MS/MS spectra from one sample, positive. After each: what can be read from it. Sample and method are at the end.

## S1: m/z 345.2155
>30%	146.0599 [C9H8NO+ loss of C11H21NO2]; 180.0998; 285.1958 [C18H25N2O+ loss of C2H4O2]
5-30%	91.0509 [C2H7N2O2+]; 95.0510; 119.0858 [C9H11+]; 147.0535; 149.0968 [C10H13O+ loss of C10H16N2O2]; 160.0619; 161.0484; 161.0744; 166.0878 [C9H12NO2+ loss of C11H17NO]; 170.0592 [C11H8NO+ loss of C9H21NO2]; 172.0412 [C10H6NO2+ loss of C10H23NO]; 187.0866 [C11H11N2O+ loss of C9H18O2]; 199.0868 [C12H11N2O+ loss of C8H18O2]; 200.0922; 201.0680 [C11H9N2O2+ loss of C9H20O]; 201.1012 [C12H13N2O+ loss of C8H16O2]; 202.0515 [C11H8NO3+ loss of C9H21N]; 206.0686; 216.0640 [C12H10NO3+ loss of C8H19N]; 219.0768 [C11H11N2O3+ loss of C9H18]; 284.2003 [C19H26NO+ loss of CH3NO2]; 286.2032; 319.1042; 327.2131; 345.2121
Interpretation: C20H29N2O3+; most likely C20H28N2O3 as [M+H]+. No structure assigned. This scan alone may not settle the call. Confidence 0.80. Retention 166 s.

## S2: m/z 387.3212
>30%	145.1017 [C11H13+]; 147.1174 [C11H15+]; 159.1175 [C12H15+]; 199.1490 [C15H19+ loss of C6H24N2O4]; 211.1481 [C16H19+ loss of C5H24N2O4]; 213.1639; 307.2408 [C18H31N2O2+ loss of C3H12O2]; 325.2521 [C18H33N2O3+ loss of C3H10O]
5-30%	105.0695 [C8H9+]; 109.1016 [C8H13+]; 119.0851 [C9H11+]; 131.0856 [C10H11+]; 133.1008 [C10H13+]; 157.1017 [C12H13+]; 161.1327 [C12H17+]; 171.1177 [C13H15+]; 173.1335 [C13H17+]; 185.1338 [C14H17+]; 197.1329 [C15H17+ loss of C6H26N2O4]; 201.1644 [C15H21+ loss of C6H22N2O4]; 215.1790; 243.1376; 295.2048; 309.2582; 326.2570; 335.2373; 353.2462; 371.2566
Interpretation: Ion formula probably C21H43N2O4+. Another ion of the same compound would help confirm this. Confidence 0.72. Retention 181 s.

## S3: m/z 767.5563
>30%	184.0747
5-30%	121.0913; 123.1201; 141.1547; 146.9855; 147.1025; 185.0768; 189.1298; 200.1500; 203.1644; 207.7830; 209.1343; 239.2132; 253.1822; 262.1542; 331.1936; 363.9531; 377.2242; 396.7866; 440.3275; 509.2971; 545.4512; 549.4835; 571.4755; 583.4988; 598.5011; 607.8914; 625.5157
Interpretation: A weak lead: PC 32:0;O2, C40H80NO10P, [M+H]+. What was isolated is the M+1 isotope of that ion. Confidence 0.75. Retention 418 s.

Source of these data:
Organism or sample type: Mus musculus
MS platform: impact
Study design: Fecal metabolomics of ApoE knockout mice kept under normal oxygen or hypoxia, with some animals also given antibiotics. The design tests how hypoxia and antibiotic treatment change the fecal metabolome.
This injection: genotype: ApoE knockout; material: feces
Study: ApoE-Knockout Mice Hypoxia Antibiotics
Tags: Fecal, Mouse, Hypoxia
